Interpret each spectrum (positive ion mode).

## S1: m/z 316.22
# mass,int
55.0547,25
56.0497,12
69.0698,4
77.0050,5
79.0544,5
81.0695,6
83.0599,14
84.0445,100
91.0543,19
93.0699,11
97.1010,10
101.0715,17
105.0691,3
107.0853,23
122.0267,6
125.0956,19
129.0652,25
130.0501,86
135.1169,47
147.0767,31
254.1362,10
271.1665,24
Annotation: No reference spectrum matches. No confident formula. Small ions: 107.0853 C8H11+, 101.0715 C4H9N2O+, 97.1010 C7H13+, 93.0699 C7H9+, 91.0543 C7H7+, 84.0445 C4H6NO+, 83.0599 C4H7N2+, 81.0695 C6H9+, 79.0544 C6H7+, 56.0497 C3H6N+, 55.0547 C4H7+. Commonly read as 91.0543 (benzyl or tropylium), 84.0445 (glutamate or glutamine fragment), though other structures fit. Retention time: 4.3 min.

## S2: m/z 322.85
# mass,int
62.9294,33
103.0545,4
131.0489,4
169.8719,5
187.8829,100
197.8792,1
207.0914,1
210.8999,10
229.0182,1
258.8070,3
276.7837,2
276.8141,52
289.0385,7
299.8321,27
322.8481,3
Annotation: Reads as inorganic or metal-containing ion. Retention time: 4.3 min.

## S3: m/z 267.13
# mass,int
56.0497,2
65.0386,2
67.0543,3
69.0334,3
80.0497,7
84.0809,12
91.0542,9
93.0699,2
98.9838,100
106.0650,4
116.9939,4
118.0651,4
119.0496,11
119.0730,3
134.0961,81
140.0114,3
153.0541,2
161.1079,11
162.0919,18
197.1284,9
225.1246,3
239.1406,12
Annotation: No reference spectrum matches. No confident formula. Small ions: 84.0809 C5H10N+, 80.0497 C5H6N+. Retention time: 4.3 min.

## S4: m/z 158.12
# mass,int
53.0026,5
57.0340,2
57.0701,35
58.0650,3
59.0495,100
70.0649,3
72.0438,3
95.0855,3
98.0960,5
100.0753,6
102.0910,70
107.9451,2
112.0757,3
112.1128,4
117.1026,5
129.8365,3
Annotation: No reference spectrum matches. No confident formula. Retention time: 4.3 min.

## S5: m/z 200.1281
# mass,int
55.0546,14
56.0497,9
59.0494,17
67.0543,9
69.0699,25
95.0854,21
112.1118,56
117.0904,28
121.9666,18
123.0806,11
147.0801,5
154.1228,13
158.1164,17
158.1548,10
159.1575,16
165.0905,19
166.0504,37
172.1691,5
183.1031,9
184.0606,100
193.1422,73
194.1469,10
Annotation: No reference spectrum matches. No confident formula. Small ions: 154.1228 C9H16NO+, 123.0806 C8H11O+, 112.1118 C7H14N+, 95.0854 C7H11+, 69.0699 C5H9+, 67.0543 C5H7+, 59.0494 C3H7O+, 56.0497 C3H6N+, 55.0546 C4H7+. Retention time: 4.3 min.

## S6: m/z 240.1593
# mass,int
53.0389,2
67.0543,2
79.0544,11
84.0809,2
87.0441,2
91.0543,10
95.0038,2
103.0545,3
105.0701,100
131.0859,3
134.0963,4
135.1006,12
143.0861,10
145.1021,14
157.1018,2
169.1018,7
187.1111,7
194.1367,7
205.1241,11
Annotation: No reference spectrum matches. No confident formula. Small ions: 105.0701 C8H9+, 91.0543 C7H7+, 79.0544 C6H7+. Retention time: 4.4 min.

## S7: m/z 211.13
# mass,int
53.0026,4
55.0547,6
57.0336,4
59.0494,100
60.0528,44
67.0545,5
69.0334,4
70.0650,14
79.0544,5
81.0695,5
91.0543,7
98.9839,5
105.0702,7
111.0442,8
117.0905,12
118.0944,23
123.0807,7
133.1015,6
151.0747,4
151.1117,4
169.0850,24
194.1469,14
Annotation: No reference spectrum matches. No confident formula. Small ions: 59.0494 C3H7O+, 55.0547 C4H7+. Retention time: 4.4 min.

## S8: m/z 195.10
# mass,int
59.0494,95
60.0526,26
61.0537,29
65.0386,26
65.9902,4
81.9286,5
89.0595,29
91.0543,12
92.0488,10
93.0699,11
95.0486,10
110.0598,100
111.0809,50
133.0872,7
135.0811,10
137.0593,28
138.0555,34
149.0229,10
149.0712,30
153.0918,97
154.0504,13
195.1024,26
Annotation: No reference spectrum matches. No confident formula. Small ions: 138.0555 C7H8NO2+, 111.0809 C7H11O+, 93.0699 C7H9+, 91.0543 C7H7+, 89.0595 C4H9O2+, 65.0386 C5H5+, 59.0494 C3H7O+. Commonly read as 89.0595 (polyethylene glycol unit), though other structures fit. Retention time: 4.4 min.

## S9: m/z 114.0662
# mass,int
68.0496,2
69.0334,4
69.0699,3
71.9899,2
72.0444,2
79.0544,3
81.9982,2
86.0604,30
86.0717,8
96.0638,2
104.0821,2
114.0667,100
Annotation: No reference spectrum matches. No confident formula. Small ions: 86.0717 C3H8N3+, 86.0604 C4H8NO+, 72.0444 C3H6NO+, 69.0699 C5H9+, 69.0334 C4H5O+, 68.0496 C4H6N+. Retention time: 4.5 min.

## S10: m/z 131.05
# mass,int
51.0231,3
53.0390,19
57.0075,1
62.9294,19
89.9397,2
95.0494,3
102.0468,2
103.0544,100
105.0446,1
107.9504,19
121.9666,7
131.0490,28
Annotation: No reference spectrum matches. No confident formula. Small ions: 103.0544 C8H7+, 53.0390 C4H5+. Retention time: 4.5 min.

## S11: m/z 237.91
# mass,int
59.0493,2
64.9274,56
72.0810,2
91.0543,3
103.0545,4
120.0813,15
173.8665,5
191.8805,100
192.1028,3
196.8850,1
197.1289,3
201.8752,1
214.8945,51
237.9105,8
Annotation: Reads as inorganic or metal-containing ion. Retention time: 4.5 min.

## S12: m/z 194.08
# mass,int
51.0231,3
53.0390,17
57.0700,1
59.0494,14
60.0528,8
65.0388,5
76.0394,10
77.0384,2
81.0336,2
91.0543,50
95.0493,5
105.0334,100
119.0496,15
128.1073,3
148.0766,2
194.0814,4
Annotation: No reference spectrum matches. No confident formula. Small ions: 95.0493 C6H7O+, 91.0543 C7H7+, 76.0394 C2H6NO2+, 59.0494 C3H7O+, 53.0390 C4H5+. Commonly read as 91.0543 (benzyl or tropylium), though other structures fit. Retention time: 4.6 min.

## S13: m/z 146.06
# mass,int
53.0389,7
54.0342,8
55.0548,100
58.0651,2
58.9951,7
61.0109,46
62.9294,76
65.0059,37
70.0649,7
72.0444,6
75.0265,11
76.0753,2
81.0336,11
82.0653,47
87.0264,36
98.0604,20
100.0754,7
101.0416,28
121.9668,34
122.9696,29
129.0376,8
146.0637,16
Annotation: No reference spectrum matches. No confident formula. Small ions: 82.0653 C5H8N+, 70.0649 C4H8N+, 55.0548 C4H7+, 54.0342 C3H4N+, 53.0389 C4H5+. Retention time: 4.6 min.

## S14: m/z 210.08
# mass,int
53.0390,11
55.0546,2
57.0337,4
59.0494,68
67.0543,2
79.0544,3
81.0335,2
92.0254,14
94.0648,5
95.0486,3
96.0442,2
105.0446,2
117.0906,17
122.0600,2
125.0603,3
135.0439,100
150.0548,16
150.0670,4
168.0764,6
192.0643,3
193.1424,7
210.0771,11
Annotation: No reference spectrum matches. No confident formula. Small ions: 94.0648 C6H8N+, 59.0494 C3H7O+, 53.0390 C4H5+. Retention time: 4.6 min.

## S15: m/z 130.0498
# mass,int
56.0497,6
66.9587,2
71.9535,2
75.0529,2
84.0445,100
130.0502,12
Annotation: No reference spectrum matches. No confident formula. Small ions: 84.0445 C4H6NO+, 56.0497 C3H6N+. Commonly read as 84.0445 (glutamate or glutamine fragment), though other structures fit. Retention time: 4.6 min.

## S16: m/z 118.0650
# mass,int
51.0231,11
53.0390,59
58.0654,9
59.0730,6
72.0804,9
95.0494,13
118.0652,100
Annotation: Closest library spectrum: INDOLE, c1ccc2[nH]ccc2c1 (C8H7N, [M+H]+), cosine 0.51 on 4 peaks; too weak to name it. No confident formula. Small ions: 53.0390 C4H5+, 51.0231 C4H3+. Retention time: 4.6 min.

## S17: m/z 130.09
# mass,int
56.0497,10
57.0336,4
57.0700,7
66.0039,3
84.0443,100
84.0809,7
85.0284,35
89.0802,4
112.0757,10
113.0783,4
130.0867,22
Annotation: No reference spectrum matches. No confident formula. Retention time: 4.7 min.

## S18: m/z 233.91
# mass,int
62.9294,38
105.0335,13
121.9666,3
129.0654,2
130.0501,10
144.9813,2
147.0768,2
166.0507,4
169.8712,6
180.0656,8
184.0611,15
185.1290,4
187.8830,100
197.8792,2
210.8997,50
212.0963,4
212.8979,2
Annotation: Reads as inorganic or metal-containing ion. Retention time: 4.7 min.

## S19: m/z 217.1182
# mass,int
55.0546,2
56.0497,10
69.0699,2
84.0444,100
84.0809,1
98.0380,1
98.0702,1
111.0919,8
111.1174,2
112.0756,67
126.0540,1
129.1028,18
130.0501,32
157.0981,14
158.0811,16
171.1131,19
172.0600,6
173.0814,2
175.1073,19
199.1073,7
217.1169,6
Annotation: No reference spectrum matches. No confident formula. Small ions: 171.1131 C8H15N2O2+, 158.0811 C7H12NO3+, 130.0501 C5H8NO3+, 129.1028 C6H13N2O+, 112.0756 C6H10NO+, 111.0919 C6H11N2+, 84.0444 C4H6NO+, 56.0497 C3H6N+. Commonly read as 84.0444 (glutamate or glutamine fragment), though other structures fit. Retention time: 4.7 min.

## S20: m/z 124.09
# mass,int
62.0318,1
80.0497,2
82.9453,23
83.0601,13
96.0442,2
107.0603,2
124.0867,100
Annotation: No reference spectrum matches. No confident formula. Retention time: 4.7 min.

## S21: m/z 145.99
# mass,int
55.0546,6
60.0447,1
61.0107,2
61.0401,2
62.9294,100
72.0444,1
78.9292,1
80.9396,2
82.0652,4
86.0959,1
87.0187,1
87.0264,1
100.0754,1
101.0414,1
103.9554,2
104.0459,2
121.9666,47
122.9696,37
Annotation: Reads as inorganic or metal-containing ion. Retention time: 4.7 min.

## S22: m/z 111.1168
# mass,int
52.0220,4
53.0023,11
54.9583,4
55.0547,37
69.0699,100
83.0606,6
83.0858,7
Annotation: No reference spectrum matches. No confident formula. Small ions: 83.0858 C6H11+, 69.0699 C5H9+, 55.0547 C4H7+. Retention time: 4.7 min.

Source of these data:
Species: Homo sapiens
MS platform: Q Exactive
Smoking: NonSmoker
Clinical group: resistant hypertension patients
Method: pHILIC, Q Exactive, positive mode MS/MS
Extract: chloroform/methanol/water (1:3:1)
Material: urine
Project: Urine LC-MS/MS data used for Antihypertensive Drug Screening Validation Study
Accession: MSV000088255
